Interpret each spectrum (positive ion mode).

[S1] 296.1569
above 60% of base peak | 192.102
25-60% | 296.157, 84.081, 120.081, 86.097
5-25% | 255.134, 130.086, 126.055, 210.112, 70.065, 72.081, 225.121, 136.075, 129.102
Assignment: Candidate ion formulas, none certain: C12H23N3NaO4+ (97% of fragment height). Small ions: 86.097 C5H12N+, 84.081 C5H10N+, 72.081 C4H10N+, 70.065 C4H8N+. Often a marker: 86.097 (leucine or isoleucine immonium), 84.081 (lysine or pipecolate immonium), 70.065 (proline immonium); isomers are possible. RT 0.7 min.

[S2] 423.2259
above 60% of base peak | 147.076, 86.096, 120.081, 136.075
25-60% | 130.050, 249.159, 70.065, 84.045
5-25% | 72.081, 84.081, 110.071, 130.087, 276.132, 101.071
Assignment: Tentatively Tyr-Leu-Gln, CC(C)CC(NC(=O)C(N)Cc1ccc(O)cc1)C(=O)NC(CCC(N)=O)C(=O)O or a related isomer (C20H30N4O6, [M+H]+). Class: Polypeptides. RT 0.8 min.
Peaks: 70.065 = C4H8N+ | 72.081 = C4H10N+ | 84.045 = C4H6NO+ | 84.081 = C5H10N+ | 86.096 = C5H12N+ | 101.071 = C4H9N2O+ | 110.071 = C5H8N3+ | 120.081 = C8H10N+ | 130.050 = C5H8NO3+ | 130.087 = C6H12NO2+ | 136.075 = C8H10NO+ | 147.076 = C5H11N2O3+ | 249.159 = C14H21N2O2+
Ranked candidates for C20H30N4O6 [M+H]+: Tyr-Leu-Gln, CC(C)CC(NC(=O)C(N)Cc1ccc(O)cc1)C(=O)NC(CCC(N)=O)C(=O)O (17%) | not listed (83%)

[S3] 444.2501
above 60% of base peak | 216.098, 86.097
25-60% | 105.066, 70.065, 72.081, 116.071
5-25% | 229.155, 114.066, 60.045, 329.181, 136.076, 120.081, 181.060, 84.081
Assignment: Candidate ion formulas, none certain: C24H34N3O5+ (95% of fragment height). Small ions: 120.081 C8H10N+, 116.071 C5H10NO2+, 105.066 C3H9N2O2+, 86.097 C5H12N+, 84.081 C5H10N+, 72.081 C4H10N+, 70.065 C4H8N+, 60.045 C2H6NO+. Often a marker: 120.081 (phenylalanine immonium), 86.097 (leucine or isoleucine immonium), 70.065 (proline immonium); isomers are possible. RT 1.6 min.

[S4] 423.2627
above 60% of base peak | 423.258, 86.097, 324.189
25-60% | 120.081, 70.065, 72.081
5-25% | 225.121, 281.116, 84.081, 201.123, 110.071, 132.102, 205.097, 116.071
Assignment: Small ions: 120.081 C8H10N+, 116.071 C5H10NO2+, 86.097 C5H12N+, 84.081 C5H10N+, 72.081 C4H10N+, 70.065 C4H8N+. Often a marker: 120.081 (phenylalanine immonium), 86.097 (leucine or isoleucine immonium), 84.081 (lysine or pipecolate immonium); isomers are possible. RT 2.2 min.

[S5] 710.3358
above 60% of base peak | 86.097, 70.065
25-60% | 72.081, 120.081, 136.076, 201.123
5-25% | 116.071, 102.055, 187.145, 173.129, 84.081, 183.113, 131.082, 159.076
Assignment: Candidate ion formulas, none certain: C30H52N3O16+ (100% of fragment height). Small ions: 159.076 C6H11N2O3+, 120.081 C8H10N+, 116.071 C5H10NO2+, 102.055 C4H8NO2+, 86.097 C5H12N+, 84.081 C5H10N+, 72.081 C4H10N+, 70.065 C4H8N+. Often a marker: 120.081 (phenylalanine immonium), 86.097 (leucine or isoleucine immonium), 84.081 (lysine or pipecolate immonium); isomers are possible. RT 2.5 min.

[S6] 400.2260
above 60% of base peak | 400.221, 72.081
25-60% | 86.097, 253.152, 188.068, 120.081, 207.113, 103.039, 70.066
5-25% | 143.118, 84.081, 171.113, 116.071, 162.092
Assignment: Small ions: 120.081 C8H10N+, 116.071 C5H10NO2+, 103.039 C4H7O3+, 86.097 C5H12N+, 84.081 C5H10N+, 72.081 C4H10N+, 70.066 C4H8N+. Often a marker: 120.081 (phenylalanine immonium), 86.097 (leucine or isoleucine immonium), 84.081 (lysine or pipecolate immonium); isomers are possible. RT 2.7 min.

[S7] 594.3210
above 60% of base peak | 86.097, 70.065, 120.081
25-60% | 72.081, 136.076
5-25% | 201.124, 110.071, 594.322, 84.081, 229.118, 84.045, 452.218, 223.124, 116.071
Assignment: Small ions: 136.076 C8H10NO+, 120.081 C8H10N+, 116.071 C5H10NO2+, 86.097 C5H12N+, 84.081 C5H10N+, 84.045 C4H6NO+, 72.081 C4H10N+, 70.065 C4H8N+. Often a marker: 136.076 (tyrosine immonium), 120.081 (phenylalanine immonium), 86.097 (leucine or isoleucine immonium); isomers are possible. RT 2.7 min.

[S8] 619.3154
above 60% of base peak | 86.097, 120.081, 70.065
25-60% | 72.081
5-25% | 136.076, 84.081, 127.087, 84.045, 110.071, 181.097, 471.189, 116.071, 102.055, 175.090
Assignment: Small ions: 120.081 C8H10N+, 116.071 C5H10NO2+, 102.055 C4H8NO2+, 86.097 C5H12N+, 84.081 C5H10N+, 84.045 C4H6NO+, 72.081 C4H10N+, 70.065 C4H8N+. Often a marker: 120.081 (phenylalanine immonium), 86.097 (leucine or isoleucine immonium), 84.081 (lysine or pipecolate immonium); isomers are possible. RT 2.7 min.

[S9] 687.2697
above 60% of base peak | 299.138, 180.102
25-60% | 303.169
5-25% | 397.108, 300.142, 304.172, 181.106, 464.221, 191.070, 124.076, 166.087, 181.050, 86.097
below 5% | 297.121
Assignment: Small ions: 124.076 C7H10NO+, 86.097 C5H12N+. RT 3.7 min.

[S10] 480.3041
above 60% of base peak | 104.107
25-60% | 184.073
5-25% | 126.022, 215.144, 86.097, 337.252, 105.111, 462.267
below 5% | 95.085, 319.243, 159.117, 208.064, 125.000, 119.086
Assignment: Likely the lipid LPC 15:1 (C23H46NO7P, [M+H]+). RT 3.7 min.
Peaks: 86.097 = C5H12N+ | 95.085 = C7H11+ | 104.107 = C5H14NO+ | 184.073 = C5H15NO4P+ | 215.144 = C15H19O+

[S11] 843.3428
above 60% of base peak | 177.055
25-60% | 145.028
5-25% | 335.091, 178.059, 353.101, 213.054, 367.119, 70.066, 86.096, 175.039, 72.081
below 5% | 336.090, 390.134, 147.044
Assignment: Small ions: 86.096 C5H12N+, 72.081 C4H10N+, 70.066 C4H8N+. RT 4.0 min.

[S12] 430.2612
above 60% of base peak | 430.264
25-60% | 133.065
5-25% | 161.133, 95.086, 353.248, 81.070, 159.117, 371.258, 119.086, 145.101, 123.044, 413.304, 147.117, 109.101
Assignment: Small ions: 161.133 C12H17+, 159.117 C12H15+, 147.117 C11H15+, 145.101 C11H13+, 123.044 C7H7O2+, 119.086 C9H11+, 109.101 C8H13+, 95.086 C7H11+, 81.070 C6H9+. RT 4.0 min.

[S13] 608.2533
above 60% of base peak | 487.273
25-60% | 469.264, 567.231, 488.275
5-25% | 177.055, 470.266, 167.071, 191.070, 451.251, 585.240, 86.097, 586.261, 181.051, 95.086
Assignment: Small ions: 95.086 C7H11+, 86.097 C5H12N+. RT 4.2 min.

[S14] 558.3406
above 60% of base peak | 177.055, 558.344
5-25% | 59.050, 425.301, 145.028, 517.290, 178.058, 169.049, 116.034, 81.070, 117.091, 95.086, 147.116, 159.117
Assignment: Small ions: 159.117 C12H15+, 147.116 C11H15+, 117.091 C6H13O2+, 116.034 C4H6NO3+, 95.086 C7H11+, 81.070 C6H9+, 59.050 C3H7O+. RT 4.2 min.

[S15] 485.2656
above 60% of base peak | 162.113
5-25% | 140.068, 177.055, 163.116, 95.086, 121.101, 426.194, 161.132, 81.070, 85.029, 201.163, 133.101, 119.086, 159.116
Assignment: Best ion formula, uncertain: C27H42KO5+. This ion alone may not settle the call. Some main peaks are unassigned, so the spectrum may be mixed. RT 4.5 min.

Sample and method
Source: Mus musculus
Instrument: Q Exactive
Study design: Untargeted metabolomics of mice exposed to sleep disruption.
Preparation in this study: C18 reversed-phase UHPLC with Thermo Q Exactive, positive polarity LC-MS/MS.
Treatment: sleep disruption (group not specified)
Method: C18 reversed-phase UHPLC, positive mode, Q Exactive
Strain: C57BL/6N
Dataset: ONR MouseStudy
MassIVE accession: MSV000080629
